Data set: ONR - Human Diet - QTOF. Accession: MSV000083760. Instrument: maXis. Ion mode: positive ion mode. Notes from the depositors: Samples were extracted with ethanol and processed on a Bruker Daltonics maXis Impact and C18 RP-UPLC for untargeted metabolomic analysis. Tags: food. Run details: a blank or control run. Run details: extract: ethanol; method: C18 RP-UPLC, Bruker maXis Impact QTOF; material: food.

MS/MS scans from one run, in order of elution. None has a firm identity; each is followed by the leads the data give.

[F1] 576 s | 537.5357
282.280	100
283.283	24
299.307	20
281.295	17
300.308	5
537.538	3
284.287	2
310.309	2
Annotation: Tentatively N-[2-(hexadecanoylamino)ethyl]hexadecanamide, CCCCCCCCCCCCCCCC(=O)NCCNC(=O)CCCCCCCCCCCCCCC or a related isomer (C34H68N2O2, [M+H]+).
Possible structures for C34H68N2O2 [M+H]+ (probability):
- N-[2-(hexadecanoylamino)ethyl]hexadecanamide, CCCCCCCCCCCCCCCC(=O)NCCNC(=O)CCCCCCCCCCCCCCC: 68%
- none of these: 32%
Peaks:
- 281.295 C18H37N2+
- 282.280 C18H36NO+
- 299.307 C18H39N2O+
- 537.538 C34H69N2O2+ (precursor)

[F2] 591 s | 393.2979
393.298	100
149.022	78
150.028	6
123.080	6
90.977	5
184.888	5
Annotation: Ion formula probably C22H42NaO4+.

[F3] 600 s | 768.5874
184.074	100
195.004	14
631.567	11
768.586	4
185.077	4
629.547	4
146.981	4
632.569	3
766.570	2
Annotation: Tentatively the lipid PC O-36:4 (C44H82NO7P, [M+H]+). This scan alone may not settle the call.
Peaks:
- 184.074 C5H15NO4P+
- 631.567 C41H75O4+ (loss of C3H8NO3P)
- 768.586 C44H83NO7P+ (precursor)

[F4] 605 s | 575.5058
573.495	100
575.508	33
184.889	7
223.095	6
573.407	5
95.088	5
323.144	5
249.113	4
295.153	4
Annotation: Composition C37H67O4+; not identified further. This scan alone may not settle the call. Much of the strong signal is not assigned to this ion.

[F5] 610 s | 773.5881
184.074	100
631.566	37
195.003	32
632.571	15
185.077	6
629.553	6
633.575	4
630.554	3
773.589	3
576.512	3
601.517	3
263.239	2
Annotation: Composition C43H83NO8P+; not identified further. What was isolated is the M+1 isotope of that ion.

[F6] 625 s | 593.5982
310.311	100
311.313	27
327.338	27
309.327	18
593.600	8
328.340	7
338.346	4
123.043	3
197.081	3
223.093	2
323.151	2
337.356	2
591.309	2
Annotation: Ion formula probably C38H77N2O2+. This spectrum alone may not be enough to confirm it.
Possible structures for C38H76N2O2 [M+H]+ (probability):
- CCCCCCCCCCCCCCCCCC(=O)NCCNC(=O)CCCCCCCCCCCCCCCCC: 41%
- none of these: 59%
Peaks:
- 309.327 C20H41N2+
- 310.311 C20H40NO+
- 327.338 C20H43N2O+
- 593.600 C38H77N2O2+ (precursor)

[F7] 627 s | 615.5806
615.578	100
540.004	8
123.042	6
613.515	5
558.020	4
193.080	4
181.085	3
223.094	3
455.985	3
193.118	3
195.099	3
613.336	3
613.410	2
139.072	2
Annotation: Composition C38H76N2NaO2+; not identified further. Another ion of the same compound would help confirm this.

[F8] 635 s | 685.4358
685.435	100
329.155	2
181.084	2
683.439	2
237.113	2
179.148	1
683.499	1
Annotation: Composition C42H63NaO4P+; not identified further. Another ion of the same compound would help confirm this.

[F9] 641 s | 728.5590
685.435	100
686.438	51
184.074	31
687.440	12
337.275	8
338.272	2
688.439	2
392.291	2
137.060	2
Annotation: Ion formula probably C41H79NO7P+. Much of the strong signal is not assigned to this ion.

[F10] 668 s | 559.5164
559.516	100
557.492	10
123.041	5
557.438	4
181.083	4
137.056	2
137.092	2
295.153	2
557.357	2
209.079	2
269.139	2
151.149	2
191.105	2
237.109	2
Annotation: Ion formula probably C34H68N2NaO2+. Another ion of the same compound would help confirm this.

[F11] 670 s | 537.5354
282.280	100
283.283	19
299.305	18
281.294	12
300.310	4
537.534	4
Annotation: Tentatively N-[2-(hexadecanoylamino)ethyl]hexadecanamide, CCCCCCCCCCCCCCCC(=O)NCCNC(=O)CCCCCCCCCCCCCCC or a related isomer (C34H68N2O2, [M+H]+).
Possible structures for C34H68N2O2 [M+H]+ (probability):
- N-[2-(hexadecanoylamino)ethyl]hexadecanamide, CCCCCCCCCCCCCCCC(=O)NCCNC(=O)CCCCCCCCCCCCCCC: 68%
- none of these: 32%
Peaks:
- 281.294 C18H37N2+
- 282.280 C18H36NO+
- 299.305 C18H39N2O+
- 537.534 C34H69N2O2+ (precursor)

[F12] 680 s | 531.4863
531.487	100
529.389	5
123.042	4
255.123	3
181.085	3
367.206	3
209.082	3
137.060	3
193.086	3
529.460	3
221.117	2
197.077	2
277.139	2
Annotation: Composition C32H64N2NaO2+; not identified further. Another ion of the same compound would help confirm this.

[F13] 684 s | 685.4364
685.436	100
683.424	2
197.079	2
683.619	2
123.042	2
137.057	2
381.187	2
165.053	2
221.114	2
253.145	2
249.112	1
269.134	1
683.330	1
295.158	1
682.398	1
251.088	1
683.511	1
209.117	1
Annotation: Ion formula probably C42H63NaO4P+. Another ion of the same compound would help confirm this.

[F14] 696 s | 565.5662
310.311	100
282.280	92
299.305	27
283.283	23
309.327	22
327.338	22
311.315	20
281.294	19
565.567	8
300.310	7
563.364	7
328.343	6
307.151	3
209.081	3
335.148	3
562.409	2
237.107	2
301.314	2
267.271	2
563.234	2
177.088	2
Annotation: Tentatively N-[2-(hexadecanoylamino)ethyl]octadecanamide, CCCCCCCCCCCCCCCCCC(=O)NCCNC(=O)CCCCCCCCCCCCCCC or a related isomer (C36H72N2O2, [M+H]+). Likely class: Fatty Acyls.
Possible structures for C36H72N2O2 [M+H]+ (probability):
- N-[2-(hexadecanoylamino)ethyl]octadecanamide, CCCCCCCCCCCCCCCCCC(=O)NCCNC(=O)CCCCCCCCCCCCCCC: 49%
- none of these: 51%
Peaks:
- 281.294 C18H37N2+
- 282.280 C18H36NO+
- 299.305 C18H39N2O+
- 309.327 C20H41N2+
- 310.311 C20H40NO+
- 327.338 C20H43N2O+
- 565.567 C36H73N2O2+ (precursor)

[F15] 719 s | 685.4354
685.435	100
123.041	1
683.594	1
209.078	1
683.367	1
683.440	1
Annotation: Composition C42H63NaO4P+; not identified further. Another ion of the same compound would help confirm this.

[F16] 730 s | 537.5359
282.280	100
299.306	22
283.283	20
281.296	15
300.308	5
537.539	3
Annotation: Tentatively N-[2-(hexadecanoylamino)ethyl]hexadecanamide, CCCCCCCCCCCCCCCC(=O)NCCNC(=O)CCCCCCCCCCCCCCC or a related isomer (C34H68N2O2, [M+H]+).
Possible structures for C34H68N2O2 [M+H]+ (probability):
- N-[2-(hexadecanoylamino)ethyl]hexadecanamide, CCCCCCCCCCCCCCCC(=O)NCCNC(=O)CCCCCCCCCCCCCCC: 68%
- none of these: 32%
Peaks:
- 281.296 C18H37N2+
- 282.280 C18H36NO+
- 299.306 C18H39N2O+
- 537.539 C34H69N2O2+ (precursor)
